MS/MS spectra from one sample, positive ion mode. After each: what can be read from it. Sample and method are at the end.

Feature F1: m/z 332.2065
[57.0710, 0.100][C4H9+] [67.0553, 0.051][C5H7+] [83.0500, 0.048][C5H7O+] [87.0448, 0.038]
[95.0862, 0.037] [97.1018, 0.032] [101.0604, 0.063][C5H9O2+] [111.0058, 0.037]
[111.0446, 0.435][C6H7O2+] [115.0760, 0.038] [129.0552, 1.000][C6H9O3+] [130.0584, 0.071]
[171.0654, 0.112][C8H11O4+] [245.1878, 0.046]
Call: C16H30NO6+; most likely C16H26O6 as [M+NH4]+. No structure assigned. Observed at 795 s.

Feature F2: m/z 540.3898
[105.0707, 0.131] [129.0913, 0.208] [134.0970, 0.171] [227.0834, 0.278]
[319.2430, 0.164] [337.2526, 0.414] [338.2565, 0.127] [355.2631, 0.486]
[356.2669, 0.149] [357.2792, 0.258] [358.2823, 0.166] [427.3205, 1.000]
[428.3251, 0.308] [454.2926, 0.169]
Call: C30H54NO7+; most likely C30H50O7 as [M+NH4]+. No structure assigned. Observed at 792 s.

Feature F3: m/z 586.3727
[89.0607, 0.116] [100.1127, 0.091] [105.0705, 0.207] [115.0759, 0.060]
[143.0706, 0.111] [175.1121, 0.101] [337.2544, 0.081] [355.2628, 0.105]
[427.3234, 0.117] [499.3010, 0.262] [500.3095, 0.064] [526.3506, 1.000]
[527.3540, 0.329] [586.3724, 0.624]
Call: Low-mass fragments fit 115.0759 C6H11O2+, 105.0705 C8H9+, 100.1127 C6H14N+, 89.0607 C4H9O2+. Observed at 788 s.

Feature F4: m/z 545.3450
[86.0609, 0.084] [89.0607, 0.091] [100.1129, 0.093] [105.0705, 0.347][C8H9+]
[115.0758, 0.130][C6H11O2+] [133.0867, 0.052] [135.0810, 0.053][C9H11O+] [173.0961, 0.057][C12H13O+]
[377.0658, 0.161] [405.0608, 0.420] [406.0633, 0.102] [485.3238, 0.774][C28H46NaO5+ loss of C2H4O2]
[486.3257, 0.220] [545.3450, 1.000][C30H50NaO7+ precursor]
Call: C30H50NaO7+; most likely C30H50O7 as [M+Na]+. No structure assigned. Observed at 793 s.

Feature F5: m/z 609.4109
[321.2581, 0.149][C24H33+] [337.2528, 0.196] [339.2683, 0.319][C24H35O+] [355.2632, 0.223][C24H35O2+]
[396.2898, 0.125][C23H40O5+•] [414.3002, 0.406][C26H40NO3+] [468.3473, 1.000][C30H46NO3+] [469.3506, 0.375]
[486.3581, 0.560][C30H48NO4+] [487.3612, 0.209] [556.3632, 0.989][C33H50NO6+ loss of 2 H2O + NH3] [557.3663, 0.411]
[574.3740, 0.794][C33H52NO7+ loss of H2O + NH3] [575.3773, 0.329]
Call: C33H57N2O8+; most likely C33H53NO8 as [M+NH4]+. No structure assigned. Observed at 797 s.
Ranked candidates for C33H53NO8 [M+NH4]+: CC(CCC(=O)NCC(=O)O)C1CCC2C3CCC4CC(OC(=O)CCCCCC(=O)O)CCC4(C)C3CC(O)C12C (in silico): 0.05; CC(CCC(=O)NCC(=O)O)C1CCC2C3C(O)CC4CC(OC(=O)CCCCCC(=O)O)CCC4(C)C3CCC12C (in silico): 0.05; other: 0.90

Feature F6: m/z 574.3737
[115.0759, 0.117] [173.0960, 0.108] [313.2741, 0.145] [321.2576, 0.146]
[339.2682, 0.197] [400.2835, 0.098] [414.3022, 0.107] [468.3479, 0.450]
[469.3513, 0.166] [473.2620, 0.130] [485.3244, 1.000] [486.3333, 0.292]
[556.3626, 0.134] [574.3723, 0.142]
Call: Tentative composition C33H52NO7+. A better scan would help confirm this. Observed at 792 s.

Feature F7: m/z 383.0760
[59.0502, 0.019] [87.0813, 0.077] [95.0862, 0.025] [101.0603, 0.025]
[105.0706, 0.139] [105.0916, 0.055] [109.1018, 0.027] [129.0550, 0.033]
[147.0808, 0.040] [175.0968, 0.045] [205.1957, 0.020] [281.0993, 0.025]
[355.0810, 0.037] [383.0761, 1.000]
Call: Formula candidates: C20H15O8+ (76% of fragment height); C12H19N2O10S+ (85% of fragment height). Under C20H15O8+: fragment formulas: 355.0810 C19H15O7+, 105.0706 C8H9+. Observed at 792 s.

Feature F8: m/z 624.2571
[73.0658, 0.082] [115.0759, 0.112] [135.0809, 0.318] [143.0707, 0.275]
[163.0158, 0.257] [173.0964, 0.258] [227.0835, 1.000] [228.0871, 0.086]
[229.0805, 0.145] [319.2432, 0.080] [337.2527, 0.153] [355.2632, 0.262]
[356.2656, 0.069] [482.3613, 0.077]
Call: Low-mass fragments fit 135.0809 C9H11O+, 115.0759 C6H11O2+, 73.0658 C4H9O+. Observed at 797 s.

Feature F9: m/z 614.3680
[121.0653, 0.058][C8H9O+] [134.0970, 0.653][C9H12N+] [135.1004, 0.079] [234.1489, 0.101][C14H20NO2+]
[262.1440, 0.107][C15H20NO3+] [454.2928, 0.031] [526.3508, 1.000][C30H49NNaO5+ loss of C3H4O3] [527.3538, 0.337]
[528.3571, 0.046]
Call: Tentative composition C33H53NNaO8+. This ion alone may not settle the call. Observed at 798 s.

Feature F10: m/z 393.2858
[57.0712, 0.033] [71.0866, 0.046][C5H11+] [105.0706, 0.070][C8H9+] [115.0758, 0.062][C6H11O2+]
[143.0706, 0.058] [149.0236, 0.266][C8H5O3+] [150.0268, 0.052] [376.2596, 1.000][C21H34N3O3+ loss of NH3]
[377.2627, 0.257] [378.2664, 0.031]
Call: Tentative composition C21H37N4O3+. Observed at 797 s.
Ranked candidates for C21H33N3O3 [M+NH4]+: CC(C)(C)C(=O)Nc1cc(NC(=O)C(C)(C)C)cc(NC(=O)C(C)(C)C)c1: 0.25; other: 0.75

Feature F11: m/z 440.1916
[69.0710, 0.034] [73.0658, 0.100][C4H9O+] [87.0450, 0.033] [88.0402, 0.182]
[100.1128, 0.124] [105.0706, 1.000][C8H9+] [106.0739, 0.096] [115.0758, 0.098][C6H11O2+]
[143.0707, 0.490] [144.0738, 0.033] [147.0807, 0.836][C10H11O+] [148.0840, 0.099]
[245.2013, 0.080]
Call: Tentative composition C21H30NO9+. The call may need more than this one scan. Observed at 796 s.

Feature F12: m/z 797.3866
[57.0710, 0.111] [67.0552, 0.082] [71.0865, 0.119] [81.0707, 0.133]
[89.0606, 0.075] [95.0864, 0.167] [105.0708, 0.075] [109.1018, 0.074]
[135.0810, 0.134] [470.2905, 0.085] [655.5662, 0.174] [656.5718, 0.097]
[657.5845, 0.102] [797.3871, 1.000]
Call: Low-mass fragments fit 135.0810 C9H11O+, 109.1018 C8H13+, 105.0708 C8H9+, 95.0864 C7H11+, 89.0606 C4H9O2+, 81.0707 C6H9+. Observed at 792 s.

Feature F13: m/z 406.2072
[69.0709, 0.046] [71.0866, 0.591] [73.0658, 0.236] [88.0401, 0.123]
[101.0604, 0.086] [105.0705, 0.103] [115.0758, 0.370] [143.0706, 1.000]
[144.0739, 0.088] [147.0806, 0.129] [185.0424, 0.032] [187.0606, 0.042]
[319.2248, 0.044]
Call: Low-mass fragments fit 115.0758 C6H11O2+, 105.0705 C8H9+, 101.0604 C5H9O2+, 88.0401 C3H6NO2+. Observed at 800 s.

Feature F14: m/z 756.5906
[69.0709, 0.179][C5H9+] [81.0708, 0.220][C6H9+] [83.0864, 0.196][C6H11+] [95.0863, 0.236][C7H11+]
[109.1018, 0.168][C8H13+] [116.0711, 0.164][C5H10NO2+] [134.0969, 1.000][C9H12N+] [135.0809, 0.218][C9H11O+]
[234.1492, 0.245][C14H20NO2+] [244.1333, 0.507][C15H18NO2+] [262.1439, 0.454][C15H20NO3+] [367.3209, 0.916][C23H43O3+]
[368.3235, 0.208] [390.2764, 0.168][C24H38O4+•]
Call: C43H83NO7P+; most likely C43H82NO7P as [M+H]+. No structure assigned. Class: Glycerophospholipids. Observed at 794 s.

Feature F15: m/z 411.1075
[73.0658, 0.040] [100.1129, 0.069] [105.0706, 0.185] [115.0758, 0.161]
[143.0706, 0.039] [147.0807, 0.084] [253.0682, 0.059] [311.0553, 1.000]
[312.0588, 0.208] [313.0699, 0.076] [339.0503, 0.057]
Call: Formula candidates: C19H19F3N2O3P+ (86% of fragment height). Low-mass fragments fit 115.0758 C6H11O2+, 105.0706 C8H9+, 100.1129 C6H14N+. Observed at 783 s.

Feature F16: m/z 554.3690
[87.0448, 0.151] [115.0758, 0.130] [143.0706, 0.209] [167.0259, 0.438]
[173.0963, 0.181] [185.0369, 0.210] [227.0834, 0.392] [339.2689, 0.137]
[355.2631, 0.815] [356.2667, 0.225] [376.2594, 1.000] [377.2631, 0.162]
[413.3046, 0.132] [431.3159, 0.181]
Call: Tentative composition C30H52NO8+. A better scan would help confirm this. Observed at 788 s.

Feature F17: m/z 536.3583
[90.0558, 0.168] [135.0809, 0.756][C9H11O+] [209.1174, 0.641][C12H17O3+] [279.1956, 0.814][C17H27O3+]
[280.1985, 0.142] [281.1741, 0.154] [282.2790, 0.124][C18H36NO+] [335.2371, 0.521]
[336.2401, 0.144] [339.2683, 0.190][C24H35O+] [353.2476, 1.000] [354.2499, 0.241]
[357.2777, 0.179] [371.2580, 0.281][C24H35O3+]
Call: Tentative composition C30H50NO7+. Observed at 785 s.
Ranked candidates for C30H46O7 [M+NH4]+: Ganoderic Acid C2, CC(CC(=O)CC(C)C1CC(O)C2(C)C3=C(C(=O)CC12C)C1(C)CCC(O)C(C)(C)C1CC3O)C(=O)O: 0.13; other: 0.87

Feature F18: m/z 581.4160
[71.0865, 0.112][C5H11+] [73.0658, 0.452][C4H9O+] [89.0606, 0.254] [115.0758, 0.675][C6H11O2+]
[321.2581, 0.137] [339.2685, 0.198] [355.2639, 0.159] [414.3007, 0.159]
[468.3476, 1.000][C30H46NO3+] [469.3511, 0.355] [486.3579, 0.259][C30H48NO4+ loss of C2H9NO3] [528.3694, 0.393][C32H50NO5+ loss of 2 H2O + NH3]
[529.3726, 0.127] [546.3788, 0.189][C32H52NO6+ loss of H2O + NH3]
Call: C32H57N2O7+; most likely C32H53NO7 as [M+NH4]+. No structure assigned. Observed at 798 s.

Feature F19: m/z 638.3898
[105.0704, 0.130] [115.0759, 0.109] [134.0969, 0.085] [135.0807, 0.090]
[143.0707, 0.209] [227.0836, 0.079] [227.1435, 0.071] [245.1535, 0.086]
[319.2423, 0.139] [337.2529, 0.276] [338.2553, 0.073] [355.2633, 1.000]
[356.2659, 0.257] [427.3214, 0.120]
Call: Low-mass fragments fit 135.0807 C9H11O+, 134.0969 C9H12N+, 115.0759 C6H11O2+, 105.0704 C8H9+. Observed at 795 s.

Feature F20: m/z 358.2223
[81.0708, 0.557][C6H9+] [83.0864, 0.305][C6H11+] [95.0864, 0.897][C7H11+] [105.0705, 0.252][C8H9+]
[109.1017, 1.000][C8H13+] [119.0859, 0.207][C9H11+] [121.1017, 0.258][C9H13+] [123.1171, 0.248][C9H15+]
[135.1174, 0.312][C10H15+] [147.1170, 0.218][C11H15+] [149.1326, 0.244][C11H17+] [215.1799, 0.266][C16H23+]
[221.1541, 0.248][C14H21O2+] [247.1692, 0.341][C16H23O2+]
Call: C18H32NO6+; most likely C18H28O6 as [M+NH4]+. No structure assigned. Observed at 792 s.

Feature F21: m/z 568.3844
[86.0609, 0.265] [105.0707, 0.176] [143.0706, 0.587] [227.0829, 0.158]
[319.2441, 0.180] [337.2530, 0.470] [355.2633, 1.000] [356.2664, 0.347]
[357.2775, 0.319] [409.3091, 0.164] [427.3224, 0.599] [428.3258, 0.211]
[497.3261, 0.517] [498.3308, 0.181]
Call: Tentative composition C31H54NO8+. Observed at 791 s.

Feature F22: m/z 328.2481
[81.0708, 0.817][C6H9+] [93.0708, 0.203][C7H9+] [95.0863, 1.000][C7H11+] [98.9849, 0.265]
[107.0498, 0.806][C7H7O+] [107.0862, 0.685][C8H11+] [109.1017, 0.650][C8H13+] [121.1016, 0.601][C9H13+]
[123.1173, 0.291][C9H15+] [135.1173, 0.393][C10H15+] [149.1327, 0.465][C11H17+] [163.1482, 0.570][C12H19+]
[205.1954, 0.860][C15H25+] [311.0552, 0.301]
Call: C18H34NO4+; most likely C18H30O4 as [M+NH4]+. No structure assigned. Observed at 785 s.

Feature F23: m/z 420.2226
[69.0709, 0.034] [71.0866, 0.066][C5H11+] [73.0658, 0.112][C4H9O+] [95.0864, 0.051][C7H11+]
[97.1020, 0.048][C7H13+] [101.0605, 0.106][C5H9O2+] [105.0705, 0.044][C8H9+] [109.1018, 0.042][C8H13+]
[115.0759, 0.215][C6H11O2+] [143.0707, 1.000] [144.0739, 0.081] [199.0582, 0.164]
[243.1225, 0.068] [376.2593, 0.131]
Call: C19H34NO9+; most likely C19H30O9 as [M+NH4]+. No structure assigned. Observed at 792 s.

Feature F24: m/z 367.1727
[73.0658, 0.079][C4H9O+] [95.0863, 0.057][C7H11+] [101.0605, 1.000][C5H9O2+] [105.0706, 0.160][C8H9+]
[115.0758, 0.914][C6H11O2+] [116.0792, 0.074] [121.0652, 0.056][C8H9O+] [131.0863, 0.059][C10H11+]
[143.0708, 0.087] [157.1227, 0.147][C9H17O2+] [191.1070, 0.086][C12H15O2+] [215.1283, 0.064][C11H19O4+]
[339.0869, 0.082] [367.1707, 0.122][C17H28NaO7+ precursor]
Call: C17H28NaO7+; most likely C17H28O7 as [M+Na]+. No structure assigned. This ion alone may not settle the call. Observed at 792 s.

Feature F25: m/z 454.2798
[95.0864, 0.462][C7H11+] [100.1129, 0.407] [105.0706, 0.605][C8H9+] [107.0862, 0.304][C8H11+]
[109.1018, 0.848][C8H13+] [115.0758, 0.310][C6H11O2+] [121.1017, 0.368][C9H13+] [135.1174, 0.350][C10H15+]
[143.0708, 0.263] [149.1328, 1.000][C11H17+] [255.1744, 0.314] [313.2165, 0.541][C21H29O2+]
[383.2939, 0.939] [384.2976, 0.300]
Call: Tentative composition C24H40NO7+. Observed at 787 s.

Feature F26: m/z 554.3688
[87.0450, 0.293][C4H7O2+] [118.0689, 0.824] [143.0706, 0.344] [173.0964, 0.459][C12H13O+]
[218.1212, 0.281] [227.0835, 0.456] [321.2579, 0.463] [339.2688, 0.835]
[357.2791, 0.674][C24H37O2+] [358.2820, 0.263] [376.2588, 0.310] [431.3155, 1.000][C27H43O4+]
[432.3194, 0.352] [454.2924, 0.695][C25H42O7+•]
Call: Tentative composition C30H52NO8+. Observed at 798 s.

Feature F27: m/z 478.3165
[115.0758, 0.062][C6H11O2+] [247.1695, 0.062][C16H23O2+] [319.2423, 0.076][C24H31+] [335.2372, 0.099][C24H31O+]
[337.2527, 0.425][C24H33O+] [338.2563, 0.126] [339.2914, 0.482][C21H39O3+] [353.2480, 0.177][C24H33O2+]
[355.2633, 1.000][C24H35O2+] [356.2649, 0.270] [357.2786, 0.575][C24H37O2+] [371.2582, 0.244][C24H35O3+]
[373.2740, 0.254][C24H37O3+] [374.2775, 0.072]
Call: Tentative composition C27H44NO6+. Observed at 783 s.

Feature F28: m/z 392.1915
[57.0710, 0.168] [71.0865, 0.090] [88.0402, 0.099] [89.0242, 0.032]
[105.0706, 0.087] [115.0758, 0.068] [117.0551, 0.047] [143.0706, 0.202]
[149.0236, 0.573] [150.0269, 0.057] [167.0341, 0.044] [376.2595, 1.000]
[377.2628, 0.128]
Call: C17H30NO9+; most likely C17H26O9 as [M+NH4]+. No structure assigned. Much of the strong signal is not assigned to this ion. Observed at 790 s.

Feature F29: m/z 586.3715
[454.2927, 0.052][C26H41NNaO4+] [526.3505, 1.000][C30H49NNaO5+ loss of C2H4O2] [527.3538, 0.361] [528.3571, 0.055]
[586.3716, 0.920][C32H53NNaO7+ precursor]
Call: Tentative composition C32H53NNaO7+. Observed at 799 s.

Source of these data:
Source: Fusarium fujikuroi
Acquired on: Q Exactive
Study design: Fusarium fujikuroi was grown in high- or low-nitrogen ICI medium, with or without conditioned medium from Ralstonia solanacearum GMI1000 or its ralsolamycin-deficient ΔrmyA mutant. The study asks how the bacterial lipopeptide ralsolamycin changes fungal secondary metabolite production.
This injection: treatment: conditioned medium of R. solanacearum GMI1000 (ralsolamycin producer); medium: high-nitrogen ICI medium (60 mM NH4NO3); material: culture extract
Study: Fusarium
MassIVE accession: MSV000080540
